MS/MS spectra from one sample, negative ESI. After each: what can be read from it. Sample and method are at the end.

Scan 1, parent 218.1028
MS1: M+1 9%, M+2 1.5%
147.0794   3; 146.0831   9 = C6H12NO3- (*NC(=O)C(O)C(C)(C)CO); 146.0758   4; 140.0775   3; 138.0261   6; 137.0239   19 = C7H5O3-; 125.0174   2; 124.0165   100; 123.0083   15; 119.0396   2; 95.0121   4; 94.0367   3; 93.0342   25 = C6H5O-; 71.0503   2
Interpretation: Likely pantothenic acid, CC(C)(CO)C(O)C(=O)NCCC(=O)O (C9H17NO5, [M-H]-). Observed at 116 s. CE 15.
Structure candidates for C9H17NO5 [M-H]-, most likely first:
- pantothenic acid, CC(C)(CO)C(O)C(=O)NCCC(=O)O (0.72)
- something else (0.28)

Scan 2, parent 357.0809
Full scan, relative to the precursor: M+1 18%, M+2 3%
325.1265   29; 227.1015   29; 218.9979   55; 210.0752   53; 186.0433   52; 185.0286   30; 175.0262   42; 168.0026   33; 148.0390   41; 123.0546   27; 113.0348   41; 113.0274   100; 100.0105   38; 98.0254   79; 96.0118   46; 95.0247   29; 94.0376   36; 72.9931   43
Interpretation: Unknown. Observed at 117 s. CE 15.

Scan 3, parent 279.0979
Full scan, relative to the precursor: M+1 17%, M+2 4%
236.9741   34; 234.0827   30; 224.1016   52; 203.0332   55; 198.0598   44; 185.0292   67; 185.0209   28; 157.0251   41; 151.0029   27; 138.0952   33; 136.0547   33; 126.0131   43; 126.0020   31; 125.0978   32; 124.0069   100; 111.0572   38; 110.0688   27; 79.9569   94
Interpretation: Best ion formula, uncertain: C13H15N2O5-. This scan alone may not settle the call. Observed at 118 s. CE 15.

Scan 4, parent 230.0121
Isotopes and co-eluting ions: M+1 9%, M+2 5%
230.0096   2; 151.0606   4; 150.0565   17 = C8H8NO2- (*Oc1ccccc1NC(C)=O); 109.0489   9; 108.0453   100 = C6H6NO-; 107.0378   6
Interpretation: Likely 2-Hydroxyacetanilide sulfate, CC(=O)Nc1ccccc1OS(=O)(=O)O (C8H9NO5S, [M-H]-). Likely class: Organic sulfuric acids and derivatives. Observed at 131 s. CE 15.
Structure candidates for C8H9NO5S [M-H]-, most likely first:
- 2-Hydroxyacetanilide sulfate, CC(=O)Nc1ccccc1OS(=O)(=O)O (0.77)
- something else (0.23)

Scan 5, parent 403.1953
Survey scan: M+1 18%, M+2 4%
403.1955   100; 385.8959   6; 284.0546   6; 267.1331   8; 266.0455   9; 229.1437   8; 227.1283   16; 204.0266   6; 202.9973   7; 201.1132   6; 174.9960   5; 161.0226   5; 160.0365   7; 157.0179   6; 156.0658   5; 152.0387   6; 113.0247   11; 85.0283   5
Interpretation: Unknown. Observed at 132 s. CE 15.

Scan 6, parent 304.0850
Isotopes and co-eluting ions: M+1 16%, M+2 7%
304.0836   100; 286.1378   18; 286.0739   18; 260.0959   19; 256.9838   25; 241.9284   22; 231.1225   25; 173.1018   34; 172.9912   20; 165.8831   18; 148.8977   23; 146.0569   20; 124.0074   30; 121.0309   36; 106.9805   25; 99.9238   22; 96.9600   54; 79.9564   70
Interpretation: Candidate ion formulas, none certain: C12H18NO6S-, score 0.64. If right, neutral C12H19NO6S, [M-H]-. If C12H18NO6S-: fragment formulas: 286.0739 C12H16NO5S-, 260.0959 C11H18NO4S-, 173.1018 C9H17OS-, 172.9912 C6H5O4S-, 124.0074 C2H6NO3S-, 121.0309 C7H5O2-, 106.9805 C2H3O3S-, 96.9600 HO4S-. Precursor loses H2O to 286.0739, CO2 to 260.0959. Observed at 134 s. CE 15.

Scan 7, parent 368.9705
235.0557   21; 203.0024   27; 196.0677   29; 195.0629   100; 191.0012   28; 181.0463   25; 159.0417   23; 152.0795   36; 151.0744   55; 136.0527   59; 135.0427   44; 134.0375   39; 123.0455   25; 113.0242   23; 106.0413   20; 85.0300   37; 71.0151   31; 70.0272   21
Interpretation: No confident match or formula. The spectrum may be mixed. Observed at 138 s. CE 15.

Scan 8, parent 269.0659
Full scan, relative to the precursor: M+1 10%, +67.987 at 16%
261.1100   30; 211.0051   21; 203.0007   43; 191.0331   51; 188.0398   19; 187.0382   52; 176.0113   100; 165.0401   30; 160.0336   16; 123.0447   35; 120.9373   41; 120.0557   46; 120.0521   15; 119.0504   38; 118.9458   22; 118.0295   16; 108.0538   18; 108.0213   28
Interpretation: Best ion formula, uncertain: C12H13O7-. Much of the strong signal is not assigned to this ion. Observed at 138 s. CE 15.

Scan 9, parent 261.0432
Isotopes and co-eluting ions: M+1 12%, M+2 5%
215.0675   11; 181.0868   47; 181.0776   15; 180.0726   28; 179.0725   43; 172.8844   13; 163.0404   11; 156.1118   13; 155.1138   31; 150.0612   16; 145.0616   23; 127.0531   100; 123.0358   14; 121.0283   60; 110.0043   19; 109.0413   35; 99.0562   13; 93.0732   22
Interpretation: Best ion formula, uncertain: C10H13O6S-. This scan alone may not settle the call. Much of the strong signal is not assigned to this ion. Observed at 154 s. CE 15.

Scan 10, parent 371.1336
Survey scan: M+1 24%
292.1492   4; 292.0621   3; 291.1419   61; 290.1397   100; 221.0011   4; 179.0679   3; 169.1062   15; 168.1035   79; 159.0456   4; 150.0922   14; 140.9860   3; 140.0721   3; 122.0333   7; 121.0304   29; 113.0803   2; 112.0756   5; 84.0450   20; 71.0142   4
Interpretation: Best ion formula, uncertain: C17H23O9-. This scan alone may not settle the call. Observed at 155 s. CE 15.

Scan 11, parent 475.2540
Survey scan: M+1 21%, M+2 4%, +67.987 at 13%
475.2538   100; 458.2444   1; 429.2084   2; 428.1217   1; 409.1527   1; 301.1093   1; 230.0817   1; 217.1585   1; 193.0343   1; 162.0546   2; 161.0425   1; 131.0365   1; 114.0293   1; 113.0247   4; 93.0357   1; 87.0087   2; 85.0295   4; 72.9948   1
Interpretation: No confident match or formula. Observed at 157 s. CE 15.

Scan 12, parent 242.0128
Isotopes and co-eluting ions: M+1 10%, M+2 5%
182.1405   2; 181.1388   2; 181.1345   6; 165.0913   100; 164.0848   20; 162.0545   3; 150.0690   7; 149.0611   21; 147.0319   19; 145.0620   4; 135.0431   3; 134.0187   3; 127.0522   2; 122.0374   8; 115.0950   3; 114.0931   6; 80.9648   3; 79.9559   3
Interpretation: Composition C9H8NO5S-; not identified further. This scan alone may not settle the call. Much of the strong signal is not assigned to this ion. Observed at 161 s. CE 15.

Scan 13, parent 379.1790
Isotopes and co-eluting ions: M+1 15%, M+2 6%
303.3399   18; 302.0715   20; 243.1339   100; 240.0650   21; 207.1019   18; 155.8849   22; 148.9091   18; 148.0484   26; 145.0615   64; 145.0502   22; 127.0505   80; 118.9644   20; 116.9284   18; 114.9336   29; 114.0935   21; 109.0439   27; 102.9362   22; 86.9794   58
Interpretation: Candidate ion formulas, none certain: C19H28N2O4P-, score 0.18. Observed at 163 s. CE 15.

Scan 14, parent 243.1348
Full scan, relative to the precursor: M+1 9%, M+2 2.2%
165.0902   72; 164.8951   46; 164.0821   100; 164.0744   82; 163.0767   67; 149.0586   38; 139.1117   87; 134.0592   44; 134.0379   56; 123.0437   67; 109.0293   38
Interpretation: Best ion formula, uncertain: C11H19N2O4-. This scan alone may not settle the call. Observed at 166 s. CE 15.

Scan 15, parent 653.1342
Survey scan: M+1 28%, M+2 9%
624.2609   32; 516.0333   29; 477.1066   100 = C22H21O12-; 371.0599   30 = C15H15O11-; 345.1523   25 = C23H21O3-; 302.0739   63; 301.0741   93 = C16H13O6-; 301.0676   65; 285.1436   24; 263.9134   22; 262.9305   21; 259.9953   35; 257.0326   26 = C10H9O8-; 235.0596   73 = C12H11O5-; 233.1076   21; 214.0589   30; 194.0778   25; 85.0281   25
Interpretation: Best ion formula, uncertain: C28H29O18-. Observed at 170 s. CE 15.
Structure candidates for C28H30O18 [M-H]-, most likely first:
- Hesperetin 3',7-O-diglucuronide, COc1ccc(C2CC(=O)c3c(O)cc(OC4OC(C(=O)O)C(O)C(O)C4O)cc3O2)cc1OC1OC(C(=O)O)C(O)C(O)C1O (0.20)
- something else (0.80)

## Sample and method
Mass spectrometer: Waters SYNAPT G2-S
